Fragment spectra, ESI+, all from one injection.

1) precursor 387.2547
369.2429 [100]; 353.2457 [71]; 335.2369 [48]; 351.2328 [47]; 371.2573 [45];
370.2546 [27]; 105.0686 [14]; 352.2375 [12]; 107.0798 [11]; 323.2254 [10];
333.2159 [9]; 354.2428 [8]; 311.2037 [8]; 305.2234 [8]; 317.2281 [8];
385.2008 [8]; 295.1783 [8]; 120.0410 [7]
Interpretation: Composition C24H35O4+; not identified further. RT 15.3 min.

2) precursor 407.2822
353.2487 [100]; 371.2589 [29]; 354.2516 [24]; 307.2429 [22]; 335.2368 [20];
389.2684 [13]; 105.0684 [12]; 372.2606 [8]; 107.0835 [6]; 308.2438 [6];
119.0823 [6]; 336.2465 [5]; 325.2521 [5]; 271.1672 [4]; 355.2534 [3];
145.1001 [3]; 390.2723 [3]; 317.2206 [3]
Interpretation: Likely 3-alpha-7-beta-12-keto, CC(CCC(=O)O)C1CCC2C3C(O)CC4CC(O)CCC4(C)C3CC(=O)C12C or a close isomer (C24H38O5, [M+H]+). RT 15.1 min.
Fragment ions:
  307.2429: C23H31+
  325.2521: C23H33O+
  335.2368: C24H31O+
  353.2487: C24H33O2+
  371.2589: C24H35O3+
  389.2684: C24H37O4+
Chance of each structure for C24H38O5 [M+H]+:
  0.39 3-alpha-7-beta-12-keto, CC(CCC(=O)O)C1CCC2C3C(O)CC4CC(O)CCC4(C)C3CC(=O)C12C
  0.04 3alpha,12beta-Dihydroxy-11-oxo-5beta-cholan-24-oic Acid, CC(CCC(=O)O)C1CCC2C3CCC4CC(O)CCC4(C)C3C(=O)C(O)C12C
  0.03 3alpha,9alpha-Dihydroxy-11-oxo-5beta-cholan-24-oic Acid, CC(CCC(=O)O)C1CCC2C3CCC4CC(O)CCC4(C)C3(O)C(=O)CC12C
  0.03 CC(CCC(=O)O)C1CCC2C3C(O)C(=O)C4CC(O)CCC4(C)C3CCC12C
  0.51 something else

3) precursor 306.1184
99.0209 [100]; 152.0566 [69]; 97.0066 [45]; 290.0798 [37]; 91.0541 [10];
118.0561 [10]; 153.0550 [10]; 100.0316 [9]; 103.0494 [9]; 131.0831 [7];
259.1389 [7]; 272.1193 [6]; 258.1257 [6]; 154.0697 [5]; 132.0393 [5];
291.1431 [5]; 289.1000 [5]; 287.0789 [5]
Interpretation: Small ions: 103.0494 C3H7N2O2+, 91.0541 C7H7+. RT 14.8 min.

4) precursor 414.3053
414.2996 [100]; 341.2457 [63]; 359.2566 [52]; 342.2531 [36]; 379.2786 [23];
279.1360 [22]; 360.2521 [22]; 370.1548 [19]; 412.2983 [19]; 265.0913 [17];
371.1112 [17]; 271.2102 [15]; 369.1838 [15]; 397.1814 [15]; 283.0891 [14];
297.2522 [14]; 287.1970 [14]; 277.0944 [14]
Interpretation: No confident match or formula. RT 15.5 min.

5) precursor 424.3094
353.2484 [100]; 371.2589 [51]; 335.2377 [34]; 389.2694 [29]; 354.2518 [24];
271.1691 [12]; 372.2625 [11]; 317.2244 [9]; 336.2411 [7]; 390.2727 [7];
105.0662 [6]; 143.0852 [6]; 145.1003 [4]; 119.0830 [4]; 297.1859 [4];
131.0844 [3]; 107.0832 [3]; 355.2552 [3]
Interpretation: Likely 7-Ketodeoxycholic acid, CC(CCC(=O)O)C1CCC2C3C(=O)CC4CC(O)CCC4(C)C3CC(O)C12C or a close isomer (C24H38O5, [M+NH4]+). RT 15.1 min.
Fragment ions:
  143.0852: C11H11+
  145.1003: C11H13+
  335.2377: C24H31O+
  353.2484: C24H33O2+
  371.2589: C24H35O3+
  389.2694: C24H37O4+
Chance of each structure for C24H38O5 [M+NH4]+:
  0.47 7-Ketodeoxycholic acid, CC(CCC(=O)O)C1CCC2C3C(=O)CC4CC(O)CCC4(C)C3CC(O)C12C
  0.53 something else

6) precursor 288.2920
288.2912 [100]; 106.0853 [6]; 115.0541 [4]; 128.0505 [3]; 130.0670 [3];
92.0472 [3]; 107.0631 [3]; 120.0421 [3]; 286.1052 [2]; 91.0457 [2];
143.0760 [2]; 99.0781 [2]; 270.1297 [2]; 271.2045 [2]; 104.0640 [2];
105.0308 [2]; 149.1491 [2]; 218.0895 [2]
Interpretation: Best ion formula, uncertain: C17H38NO2+. RT 15.6 min.

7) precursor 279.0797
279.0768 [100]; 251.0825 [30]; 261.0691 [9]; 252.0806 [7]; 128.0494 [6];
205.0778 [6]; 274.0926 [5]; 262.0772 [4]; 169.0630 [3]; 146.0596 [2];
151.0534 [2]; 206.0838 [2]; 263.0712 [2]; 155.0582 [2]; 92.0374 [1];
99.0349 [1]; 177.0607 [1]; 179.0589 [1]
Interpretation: Best ion formula, uncertain: C16H11N2O3+. RT 14.9 min.
Fragment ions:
  128.0494: C9H6N+
  151.0534: C12H7+
  205.0778: C14H9N2+
  251.0825: C15H11N2O2+
  279.0768: C16H11N2O3+ precursor

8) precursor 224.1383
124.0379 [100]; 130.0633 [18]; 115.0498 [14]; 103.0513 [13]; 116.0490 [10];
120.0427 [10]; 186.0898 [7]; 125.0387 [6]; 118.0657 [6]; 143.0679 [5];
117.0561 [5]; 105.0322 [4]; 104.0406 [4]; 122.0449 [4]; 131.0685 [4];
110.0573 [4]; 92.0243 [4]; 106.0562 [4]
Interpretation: Small ions: 118.0657 C8H8N+, 115.0498 C4H7N2O2+. RT 15.3 min.

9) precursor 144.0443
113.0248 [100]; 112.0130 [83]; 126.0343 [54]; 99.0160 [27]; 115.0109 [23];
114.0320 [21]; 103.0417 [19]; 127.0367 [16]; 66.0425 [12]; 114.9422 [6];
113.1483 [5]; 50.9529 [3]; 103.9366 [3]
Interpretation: Precursor loses H2O to 126.0343, CH2O to 114.0320. RT 14.9 min.

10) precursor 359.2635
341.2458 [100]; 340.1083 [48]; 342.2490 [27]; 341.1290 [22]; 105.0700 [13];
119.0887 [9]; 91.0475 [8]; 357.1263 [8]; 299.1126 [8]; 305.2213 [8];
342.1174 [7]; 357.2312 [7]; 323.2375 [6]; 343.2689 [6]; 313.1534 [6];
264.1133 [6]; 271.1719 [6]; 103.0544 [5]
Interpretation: Small ions: 105.0700 C8H9+, 103.0544 C8H7+. RT 15.6 min.

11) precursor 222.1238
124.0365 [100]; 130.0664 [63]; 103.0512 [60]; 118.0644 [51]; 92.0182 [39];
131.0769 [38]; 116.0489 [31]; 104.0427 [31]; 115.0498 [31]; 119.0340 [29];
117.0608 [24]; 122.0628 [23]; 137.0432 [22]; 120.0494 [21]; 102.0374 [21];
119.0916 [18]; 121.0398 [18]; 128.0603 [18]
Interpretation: Small ions: 130.0664 C9H8N+, 115.0498 C4H7N2O2+. Possible markers: 130.0664 (indole methylene). RT 15.4 min.

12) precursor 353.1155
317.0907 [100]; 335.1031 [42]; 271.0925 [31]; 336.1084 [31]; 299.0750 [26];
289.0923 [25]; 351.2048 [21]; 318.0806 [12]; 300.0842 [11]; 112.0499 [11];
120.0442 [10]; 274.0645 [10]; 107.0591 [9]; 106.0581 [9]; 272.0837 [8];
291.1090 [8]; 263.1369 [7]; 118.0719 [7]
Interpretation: C19H17N2O5+; most likely C19H16N2O5 as [M+H]+. No structure assigned. RT 15.5 min.
Fragment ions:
  120.0442: C7H6NO+
  317.0907: C19H13N2O3+
  335.1031: C19H15N2O4+
  336.1084: C19H16N2O4+•

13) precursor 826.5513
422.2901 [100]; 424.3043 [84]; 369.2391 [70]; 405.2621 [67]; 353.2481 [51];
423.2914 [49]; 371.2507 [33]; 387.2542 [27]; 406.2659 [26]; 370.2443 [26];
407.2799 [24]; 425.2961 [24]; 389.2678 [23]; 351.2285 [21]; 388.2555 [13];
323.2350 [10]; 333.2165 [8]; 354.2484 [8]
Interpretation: [2M+NH4]+ of C24H36O5; a weak lead is 3a-7,12-diketo-cholanic-acid, CC(CCC(=O)O)C1CCC2C3C(=O)CC4CC(O)CCC4(C)C3CC(=O)C12C or something close to it. Class: Steroids and steroid derivatives. Another ion of the same compound would help confirm this. RT 15.3 min.
Fragment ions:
  323.2350: C23H31O+
  353.2481: C24H33O2+
  354.2484: C16H36NO7+
  387.2542: C24H35O4+
  389.2678: C24H37O4+
  405.2621: C24H37O5+
  407.2799: C24H39O5+
  422.2901: C24H40NO5+
  424.3043: C24H42NO5+

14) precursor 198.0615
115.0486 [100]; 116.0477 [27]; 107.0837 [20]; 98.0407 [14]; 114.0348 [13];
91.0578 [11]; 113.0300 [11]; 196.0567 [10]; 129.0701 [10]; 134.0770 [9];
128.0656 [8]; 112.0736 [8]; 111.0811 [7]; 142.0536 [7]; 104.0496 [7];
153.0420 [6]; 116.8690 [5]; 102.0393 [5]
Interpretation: Unknown. RT 15.5 min.

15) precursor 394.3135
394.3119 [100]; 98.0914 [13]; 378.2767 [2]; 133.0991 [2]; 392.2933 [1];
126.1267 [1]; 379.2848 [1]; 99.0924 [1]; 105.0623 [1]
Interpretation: Best ion formula, uncertain: C27H40NO+. This scan alone may not settle the call. RT 15.1 min.

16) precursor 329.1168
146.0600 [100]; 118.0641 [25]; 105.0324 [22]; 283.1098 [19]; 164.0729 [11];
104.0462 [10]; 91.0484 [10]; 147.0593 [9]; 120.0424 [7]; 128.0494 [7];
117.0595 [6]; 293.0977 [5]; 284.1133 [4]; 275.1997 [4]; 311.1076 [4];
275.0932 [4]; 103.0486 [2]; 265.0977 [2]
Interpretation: Formula candidates: C14H21N2O5S+ (71% of fragment height). Precursor loses CH2O2 to 283.1098. Small ions: 128.0494 C9H6N+. RT 15.5 min.

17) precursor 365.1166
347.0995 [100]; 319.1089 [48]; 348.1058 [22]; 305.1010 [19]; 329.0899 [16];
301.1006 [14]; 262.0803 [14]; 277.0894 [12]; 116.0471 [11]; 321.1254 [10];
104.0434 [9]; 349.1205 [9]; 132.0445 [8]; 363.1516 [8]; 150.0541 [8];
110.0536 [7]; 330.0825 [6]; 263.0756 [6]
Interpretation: Best ion formula, uncertain: C20H17N2O5+. RT 15.6 min.

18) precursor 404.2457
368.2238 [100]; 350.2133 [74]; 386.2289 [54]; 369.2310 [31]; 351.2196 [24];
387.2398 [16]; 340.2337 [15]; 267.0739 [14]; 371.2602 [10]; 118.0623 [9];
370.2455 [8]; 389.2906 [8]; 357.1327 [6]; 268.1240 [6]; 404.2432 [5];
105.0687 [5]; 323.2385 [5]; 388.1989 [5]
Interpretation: Best ion formula, uncertain: C23H34NO5+. RT 15.4 min.
Fragment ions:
  350.2133: C23H28NO2+
  368.2238: C23H30NO3+
  369.2310: C23H31NO3+•
  387.2398: C23H33NO4+•
  404.2432: C23H34NO5+ precursor

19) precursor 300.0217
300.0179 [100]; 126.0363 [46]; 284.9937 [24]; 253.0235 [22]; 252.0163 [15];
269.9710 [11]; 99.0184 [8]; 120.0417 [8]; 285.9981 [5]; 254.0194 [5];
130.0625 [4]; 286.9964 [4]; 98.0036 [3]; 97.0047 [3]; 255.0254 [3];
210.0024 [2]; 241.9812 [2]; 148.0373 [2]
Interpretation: Precursor loses CH4S to 252.0163. Small ions: 99.0184 C3H3N2O2+. RT 15.0 min.

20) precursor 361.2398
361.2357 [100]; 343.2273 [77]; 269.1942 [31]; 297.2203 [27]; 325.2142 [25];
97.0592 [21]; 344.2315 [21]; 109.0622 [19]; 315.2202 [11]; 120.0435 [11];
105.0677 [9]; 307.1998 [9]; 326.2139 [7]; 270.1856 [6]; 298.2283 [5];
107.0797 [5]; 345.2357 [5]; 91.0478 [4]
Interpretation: C22H33O4+; most likely C22H32O4 as [M+H]+. No structure assigned. RT 15.4 min.

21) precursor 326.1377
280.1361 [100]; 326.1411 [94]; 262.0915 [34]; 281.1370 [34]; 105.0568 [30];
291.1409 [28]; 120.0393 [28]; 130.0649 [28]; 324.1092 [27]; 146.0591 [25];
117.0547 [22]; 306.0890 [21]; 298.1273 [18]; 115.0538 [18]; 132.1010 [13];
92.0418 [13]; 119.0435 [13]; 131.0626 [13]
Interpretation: Small ions: 130.0649 C9H8N+, 117.0547 C5H9O3+. Possible markers: 130.0649 (indole methylene). RT 15.4 min.

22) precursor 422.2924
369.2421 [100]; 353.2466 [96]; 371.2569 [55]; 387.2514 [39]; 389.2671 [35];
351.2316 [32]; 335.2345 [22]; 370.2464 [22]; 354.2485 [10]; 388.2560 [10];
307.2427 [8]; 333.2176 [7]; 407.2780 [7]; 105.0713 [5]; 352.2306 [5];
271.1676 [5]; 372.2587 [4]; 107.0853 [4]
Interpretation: C24H40NO5+; most likely C24H36O5 as [M+NH4]+. No structure assigned. RT 15.2 min.

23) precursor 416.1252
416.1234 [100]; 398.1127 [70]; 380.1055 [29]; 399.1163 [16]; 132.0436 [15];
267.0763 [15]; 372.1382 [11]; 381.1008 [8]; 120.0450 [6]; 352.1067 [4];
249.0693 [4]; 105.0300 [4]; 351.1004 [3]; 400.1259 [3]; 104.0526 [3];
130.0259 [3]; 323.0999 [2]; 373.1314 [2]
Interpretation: Formula candidates: C18H21F3N3O3S+ (81% of fragment height). Top candidate: [M+H]+ of C18H20F3N3O3S. If C18H21F3N3O3S+: fragment formulas: 398.1127 C18H19F3N3O2S+, 380.1055 C18H17F3N3OS+, 372.1382 C17H21F3N3OS+, 132.0436 C8H6NO+, 105.0300 C2H5N2O3+. Precursor loses H2O to 398.1127. RT 15.0 min.

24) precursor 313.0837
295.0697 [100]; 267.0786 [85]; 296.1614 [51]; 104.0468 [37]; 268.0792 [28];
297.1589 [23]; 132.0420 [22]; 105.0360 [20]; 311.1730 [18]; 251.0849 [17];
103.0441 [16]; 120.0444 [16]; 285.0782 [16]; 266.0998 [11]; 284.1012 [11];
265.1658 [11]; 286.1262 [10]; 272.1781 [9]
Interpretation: Best ion formula, uncertain: C16H13N2O5+. RT 14.9 min.

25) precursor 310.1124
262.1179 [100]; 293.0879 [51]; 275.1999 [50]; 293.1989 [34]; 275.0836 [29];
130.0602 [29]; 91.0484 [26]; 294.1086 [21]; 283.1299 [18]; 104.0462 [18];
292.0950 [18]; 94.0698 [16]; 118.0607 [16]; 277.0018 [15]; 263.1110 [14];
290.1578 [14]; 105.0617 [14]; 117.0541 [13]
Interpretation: Small ions: 117.0541 C5H9O3+. RT 15.5 min.

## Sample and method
Sample origin: Bacillus velezensis
Mass spectrometer: micrOTOF-Q II
Preparation in this study: Cultivation in A1 liquid medium, ethyl acetate extraction, LC-MS on micrOTOF-Q II.
Study design: Marine bacterial isolates were grown in A1 liquid medium and extracted with ethyl acetate for molecular networking. The runs cover different isolates plus a medium control.
Sample: material: culture extract; medium: A1 liquid medium; extract: ethyl acetate
Title: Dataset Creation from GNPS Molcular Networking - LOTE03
